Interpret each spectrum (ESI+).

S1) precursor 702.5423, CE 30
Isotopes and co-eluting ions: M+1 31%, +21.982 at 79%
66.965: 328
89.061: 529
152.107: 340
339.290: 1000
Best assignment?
Best ion formula, uncertain: C39H77NO7P+. A better scan would help confirm this. Observed at 3.0 min.

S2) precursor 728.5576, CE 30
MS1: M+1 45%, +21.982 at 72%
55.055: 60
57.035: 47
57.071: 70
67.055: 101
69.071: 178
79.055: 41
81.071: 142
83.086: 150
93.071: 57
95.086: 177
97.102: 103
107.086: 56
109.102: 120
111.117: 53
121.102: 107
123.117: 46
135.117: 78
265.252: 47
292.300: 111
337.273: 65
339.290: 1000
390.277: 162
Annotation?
The ion is C41H79NO7P+. Observed at 3.0 min.

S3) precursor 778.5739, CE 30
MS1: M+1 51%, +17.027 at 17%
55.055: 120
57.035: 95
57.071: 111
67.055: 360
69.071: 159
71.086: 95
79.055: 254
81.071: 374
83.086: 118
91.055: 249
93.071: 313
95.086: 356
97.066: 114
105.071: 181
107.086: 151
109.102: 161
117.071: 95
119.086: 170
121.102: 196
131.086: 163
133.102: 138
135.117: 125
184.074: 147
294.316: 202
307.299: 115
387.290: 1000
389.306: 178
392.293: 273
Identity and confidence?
The ion is C45H81NO7P+. Likely class: Glycerophospholipids. Estimated probability 1.00. Observed at 3.0 min.
Assigned peaks: 55.055 C4H7+ | 57.035 C3H5O+ | 57.071 C4H9+ | 67.055 C5H7+ | 69.071 C5H9+ | 71.086 C5H11+ | 79.055 C6H7+ | 81.071 C6H9+ | 83.086 C6H11+ | 91.055 C7H7+ | 93.071 C7H9+ | 95.086 C7H11+ | 97.066 C6H9O+ | 105.071 C8H9+ | 107.086 C8H11+ | 109.102 C8H13+ | 117.071 C9H9+ | 119.086 C9H11+ | 121.102 C9H13+ | 131.086 C10H11+ | 133.102 C10H13+ | 135.117 C10H15+ | 184.074 C5H15NO4P+

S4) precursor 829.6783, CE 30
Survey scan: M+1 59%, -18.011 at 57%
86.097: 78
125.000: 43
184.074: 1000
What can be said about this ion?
Best ion formula, uncertain: C47H94N2O7P+. Estimated probability 0.64. Observed at 2.9 min.
Assigned peaks: 86.097 C5H12N+ | 125.000 C2H6O4P+ | 184.074 C5H15NO4P+

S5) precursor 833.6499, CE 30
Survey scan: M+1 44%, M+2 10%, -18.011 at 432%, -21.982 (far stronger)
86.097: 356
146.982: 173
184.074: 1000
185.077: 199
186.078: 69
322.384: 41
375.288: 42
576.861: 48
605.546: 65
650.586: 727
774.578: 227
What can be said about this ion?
Best ion formula, uncertain: C47H91N2NaO6P+. Estimated probability 0.67. Observed at 3.0 min.
Assigned peaks: 86.097 C5H12N+ | 146.982 C2H5NaO4P+

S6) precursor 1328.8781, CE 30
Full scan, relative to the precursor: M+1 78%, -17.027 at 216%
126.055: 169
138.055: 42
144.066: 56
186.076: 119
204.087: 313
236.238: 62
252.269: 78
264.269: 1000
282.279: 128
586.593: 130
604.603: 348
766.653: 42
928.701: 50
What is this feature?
The ion is C66H126N3O23+. This ion alone may not settle the call. Observed at 3.0 min.

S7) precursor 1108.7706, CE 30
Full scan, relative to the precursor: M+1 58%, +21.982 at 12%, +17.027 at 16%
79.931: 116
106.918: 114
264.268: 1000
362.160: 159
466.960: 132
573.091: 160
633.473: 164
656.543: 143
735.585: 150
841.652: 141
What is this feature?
Best ion formula, uncertain: C58H110NO18+. Observed at 3.0 min.

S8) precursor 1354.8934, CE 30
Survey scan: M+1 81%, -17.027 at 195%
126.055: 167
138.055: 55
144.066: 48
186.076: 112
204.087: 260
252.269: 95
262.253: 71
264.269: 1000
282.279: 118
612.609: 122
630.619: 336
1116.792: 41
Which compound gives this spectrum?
The ion is C68H128N3O23+. This ion alone may not settle the call. Observed at 3.0 min.

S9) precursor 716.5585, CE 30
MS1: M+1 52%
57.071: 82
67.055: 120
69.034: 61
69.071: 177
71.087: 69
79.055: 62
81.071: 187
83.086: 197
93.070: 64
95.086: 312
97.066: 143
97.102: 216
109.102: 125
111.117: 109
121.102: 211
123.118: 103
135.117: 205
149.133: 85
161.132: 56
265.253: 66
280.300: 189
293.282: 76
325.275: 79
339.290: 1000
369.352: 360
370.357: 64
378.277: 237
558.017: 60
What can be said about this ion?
The ion is C40H79NO7P+. Likely class: Glycerophospholipids. Estimated probability 0.92. Observed at 3.0 min.
Assigned peaks: 57.071 C4H9+ | 67.055 C5H7+ | 69.034 C4H5O+ | 69.071 C5H9+ | 71.087 C5H11+ | 79.055 C6H7+ | 81.071 C6H9+ | 83.086 C6H11+ | 93.070 C7H9+ | 95.086 C7H11+ | 97.066 C6H9O+ | 97.102 C7H13+ | 109.102 C8H13+ | 111.117 C8H15+ | 121.102 C9H13+ | 123.118 C9H15+ | 135.117 C10H15+ | 149.133 C11H17+ | 325.275 C20H37O3+

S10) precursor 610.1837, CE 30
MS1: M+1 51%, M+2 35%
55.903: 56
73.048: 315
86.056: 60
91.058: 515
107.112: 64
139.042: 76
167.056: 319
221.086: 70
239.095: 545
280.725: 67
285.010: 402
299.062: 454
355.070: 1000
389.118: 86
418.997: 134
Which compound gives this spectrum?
Reads as siloxane background ion. Estimated probability 0.95. Observed at 3.0 min.

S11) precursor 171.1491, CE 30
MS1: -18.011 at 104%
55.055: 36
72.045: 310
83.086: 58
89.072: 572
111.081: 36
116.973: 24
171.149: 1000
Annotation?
Ion C9H19N2O+, likely [M+H]+ of C9H18N2O; structure open. Estimated probability 0.90. Observed at 3.0 min.
Assigned peaks: 55.055 C4H7+ | 72.045 C3H6NO+ | 83.086 C6H11+ | 89.072 C3H9N2O+ | 111.081 C7H11O+ | 171.149 C9H19N2O+ precursor
Possible structures for C9H18N2O [M+H]+ (probability): 3-Cyclohexyl-1,1-dimethylurea, CN(C)C(=O)NC1CCCCC1, p=0.28 | something else, p=0.72

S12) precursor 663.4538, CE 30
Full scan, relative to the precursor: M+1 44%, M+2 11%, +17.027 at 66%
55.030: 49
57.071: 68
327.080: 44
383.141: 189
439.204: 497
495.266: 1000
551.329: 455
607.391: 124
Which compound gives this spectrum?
The ion is C42H64O4P+. A better scan would help confirm this. Observed at 3.0 min.

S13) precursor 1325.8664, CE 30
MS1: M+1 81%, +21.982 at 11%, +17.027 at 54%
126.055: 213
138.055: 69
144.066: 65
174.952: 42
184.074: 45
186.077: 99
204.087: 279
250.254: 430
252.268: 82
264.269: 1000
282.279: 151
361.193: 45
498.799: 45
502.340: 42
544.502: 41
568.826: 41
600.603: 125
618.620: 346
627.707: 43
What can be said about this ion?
Best ion formula, uncertain: C67H125N2O23+. A better scan would help confirm this. Observed at 3.0 min.

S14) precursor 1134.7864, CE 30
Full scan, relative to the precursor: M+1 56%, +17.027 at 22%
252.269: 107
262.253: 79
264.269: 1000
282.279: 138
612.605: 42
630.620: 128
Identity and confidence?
The ion is C60H112NO18+. A better scan would help confirm this. Observed at 3.0 min.

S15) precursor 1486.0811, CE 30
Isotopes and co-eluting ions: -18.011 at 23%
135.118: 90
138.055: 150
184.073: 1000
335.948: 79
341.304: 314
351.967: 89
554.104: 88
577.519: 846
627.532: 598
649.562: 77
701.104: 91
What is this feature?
The ion is C80H156N2NaO16P2+. This ion alone may not settle the call. Observed at 2.9 min.

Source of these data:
Organism or sample type: Homo sapiens
Mass spectrometer: Thermo Q Exactive Orbitrap
Material: whole blood
Clinical group: healthy control
Extract: methanol
Method: reversed-phase C18, positive mode
Sample metadata: chromatography: Reversed phase; Phenomenex Kinetex C18 (30 x 2.1mm,1.7um); sample source: Whole blood
Project: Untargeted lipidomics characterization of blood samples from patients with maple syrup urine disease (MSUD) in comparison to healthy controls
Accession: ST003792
